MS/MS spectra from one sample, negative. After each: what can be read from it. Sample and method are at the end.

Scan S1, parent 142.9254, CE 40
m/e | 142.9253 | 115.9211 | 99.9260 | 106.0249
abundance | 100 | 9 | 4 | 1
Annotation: Tentative composition C3BrN2-. This scan alone may not settle the call. Elutes at 9.3 min.

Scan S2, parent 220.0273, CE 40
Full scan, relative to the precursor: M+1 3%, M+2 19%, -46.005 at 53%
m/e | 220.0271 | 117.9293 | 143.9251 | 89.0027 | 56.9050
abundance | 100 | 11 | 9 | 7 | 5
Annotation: Likely inorganic or metal-containing ion. Elutes at 9.3 min.

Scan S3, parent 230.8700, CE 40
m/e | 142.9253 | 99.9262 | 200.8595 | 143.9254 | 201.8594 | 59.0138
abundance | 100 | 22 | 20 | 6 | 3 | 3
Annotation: Likely inorganic or metal-containing ion. Elutes at 9.3 min.

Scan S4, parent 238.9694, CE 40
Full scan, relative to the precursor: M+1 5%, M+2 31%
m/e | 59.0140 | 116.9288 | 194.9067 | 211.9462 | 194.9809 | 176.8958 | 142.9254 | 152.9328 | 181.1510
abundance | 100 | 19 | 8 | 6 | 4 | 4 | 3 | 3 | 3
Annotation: Candidate ion formulas, none certain: C6H7O6S2- 0.46. Elutes at 9.3 min.

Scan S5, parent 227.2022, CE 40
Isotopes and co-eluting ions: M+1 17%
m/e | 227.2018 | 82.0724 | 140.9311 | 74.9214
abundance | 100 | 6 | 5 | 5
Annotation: Composition C14H27O2-; not identified further. Elutes at 9.3 min.

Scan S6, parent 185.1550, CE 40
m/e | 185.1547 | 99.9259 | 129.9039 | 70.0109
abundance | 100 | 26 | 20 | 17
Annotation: Tentative composition C11H21O2-. The spectrum may be mixed. Elutes at 9.3 min.

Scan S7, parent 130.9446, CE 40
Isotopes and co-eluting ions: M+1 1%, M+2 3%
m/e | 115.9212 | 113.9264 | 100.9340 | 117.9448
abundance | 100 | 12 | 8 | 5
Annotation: Likely inorganic or metal-containing ion. Elutes at 9.3 min.

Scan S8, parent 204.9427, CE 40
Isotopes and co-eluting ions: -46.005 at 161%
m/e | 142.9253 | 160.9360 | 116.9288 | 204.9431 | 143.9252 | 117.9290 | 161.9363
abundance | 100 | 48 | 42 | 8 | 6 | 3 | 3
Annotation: Likely inorganic or metal-containing ion. Elutes at 9.3 min.

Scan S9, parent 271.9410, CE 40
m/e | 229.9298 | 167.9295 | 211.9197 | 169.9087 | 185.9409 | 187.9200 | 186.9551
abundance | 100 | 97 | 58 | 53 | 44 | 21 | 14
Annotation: Likely inorganic or metal-containing ion. Elutes at 9.4 min.

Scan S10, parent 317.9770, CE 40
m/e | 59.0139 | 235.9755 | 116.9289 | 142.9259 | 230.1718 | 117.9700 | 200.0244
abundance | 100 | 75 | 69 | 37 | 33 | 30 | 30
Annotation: Likely inorganic or metal-containing ion. Elutes at 9.4 min.

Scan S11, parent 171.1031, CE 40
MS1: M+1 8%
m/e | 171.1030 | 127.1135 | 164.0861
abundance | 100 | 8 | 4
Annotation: Composition C9H15O3-; not identified further. This scan alone may not settle the call. Elutes at 9.4 min.
Peak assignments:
m/z 127.1135 C8H15O- loss of CO2
m/z 171.1030 C9H15O3- (precursor)

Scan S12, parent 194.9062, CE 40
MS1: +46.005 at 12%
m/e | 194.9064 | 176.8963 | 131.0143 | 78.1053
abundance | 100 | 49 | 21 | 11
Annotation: Likely inorganic or metal-containing ion. This scan alone may not settle the call. Elutes at 9.4 min.

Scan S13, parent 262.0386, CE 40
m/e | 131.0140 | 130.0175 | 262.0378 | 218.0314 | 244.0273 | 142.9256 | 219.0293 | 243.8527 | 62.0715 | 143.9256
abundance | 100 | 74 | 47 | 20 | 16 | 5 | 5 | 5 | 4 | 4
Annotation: Likely metal adduct ion. Elutes at 9.4 min.

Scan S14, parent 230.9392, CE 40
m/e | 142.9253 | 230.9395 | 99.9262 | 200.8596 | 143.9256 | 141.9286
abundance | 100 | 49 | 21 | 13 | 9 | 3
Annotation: Likely inorganic or metal-containing ion. The spectrum may be mixed. Elutes at 9.4 min.

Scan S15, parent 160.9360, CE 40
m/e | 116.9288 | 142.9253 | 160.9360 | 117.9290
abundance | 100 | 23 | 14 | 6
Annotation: Likely inorganic or metal-containing ion. Elutes at 9.4 min.

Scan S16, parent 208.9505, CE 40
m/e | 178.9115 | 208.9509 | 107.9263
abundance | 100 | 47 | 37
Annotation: Likely inorganic or metal-containing ion. This scan alone may not settle the call. Elutes at 9.4 min.

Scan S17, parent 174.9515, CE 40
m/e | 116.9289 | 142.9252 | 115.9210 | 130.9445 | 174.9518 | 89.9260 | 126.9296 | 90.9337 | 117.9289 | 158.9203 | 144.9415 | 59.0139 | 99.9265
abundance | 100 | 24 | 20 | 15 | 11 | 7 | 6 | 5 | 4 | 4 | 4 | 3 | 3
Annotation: Likely inorganic or metal-containing ion. Elutes at 9.4 min.

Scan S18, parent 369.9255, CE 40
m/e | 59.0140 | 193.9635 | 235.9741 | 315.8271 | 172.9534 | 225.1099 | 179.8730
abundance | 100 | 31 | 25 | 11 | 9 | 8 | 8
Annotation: Likely inorganic or metal-containing ion. Elutes at 9.4 min.

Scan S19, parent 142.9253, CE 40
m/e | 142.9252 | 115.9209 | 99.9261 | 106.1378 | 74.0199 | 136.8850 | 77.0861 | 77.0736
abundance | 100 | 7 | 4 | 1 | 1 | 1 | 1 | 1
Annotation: Likely inorganic or metal-containing ion. Elutes at 9.4 min.

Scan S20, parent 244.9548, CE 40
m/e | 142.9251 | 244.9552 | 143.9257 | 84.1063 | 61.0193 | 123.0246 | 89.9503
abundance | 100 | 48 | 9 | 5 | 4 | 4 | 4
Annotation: Likely inorganic or metal-containing ion. Elutes at 9.4 min.

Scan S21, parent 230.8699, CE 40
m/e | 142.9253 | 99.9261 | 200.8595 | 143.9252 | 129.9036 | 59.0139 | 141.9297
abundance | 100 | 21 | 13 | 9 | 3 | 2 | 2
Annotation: Likely inorganic or metal-containing ion. The spectrum may be mixed. Elutes at 9.5 min.

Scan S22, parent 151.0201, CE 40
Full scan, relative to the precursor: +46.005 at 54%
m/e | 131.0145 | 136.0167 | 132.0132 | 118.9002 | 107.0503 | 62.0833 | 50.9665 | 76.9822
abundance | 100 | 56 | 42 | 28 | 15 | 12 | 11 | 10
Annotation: Precursor loses HF to 131.0145. Elutes at 9.5 min.

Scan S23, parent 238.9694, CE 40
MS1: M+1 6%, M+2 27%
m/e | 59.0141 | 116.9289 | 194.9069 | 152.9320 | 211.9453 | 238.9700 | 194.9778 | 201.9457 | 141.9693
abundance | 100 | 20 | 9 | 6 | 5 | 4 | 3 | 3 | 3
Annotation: Candidate ion formulas, none certain: C6H7O6S2- 0.30. Elutes at 9.5 min.

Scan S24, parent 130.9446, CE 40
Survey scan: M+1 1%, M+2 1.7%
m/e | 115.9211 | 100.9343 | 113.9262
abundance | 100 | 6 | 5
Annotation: Likely inorganic or metal-containing ion. Elutes at 9.5 min.

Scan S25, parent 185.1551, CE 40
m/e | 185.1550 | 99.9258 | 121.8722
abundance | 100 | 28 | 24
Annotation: Tentative composition C11H21O2-. This scan alone may not settle the call. The spectrum may be mixed. Elutes at 9.5 min.

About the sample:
Sample origin: Mus musculus
Acquired on: Thermo Q Exactive HF hybrid Orbitrap
Genotype: FMR1 knockout
Material: anterior cingulate cortex
Run details: treatment: KO; sample source: Anterior Cingulate Cortex; chromatography: Reversed phase; Thermo Hypersil GOLD aQ (100 x 2.1mm,1.9um)
Project: Metabolic analysis of Anterior Cingulate Cortex in two Autism Spectrum Disorder mouse models
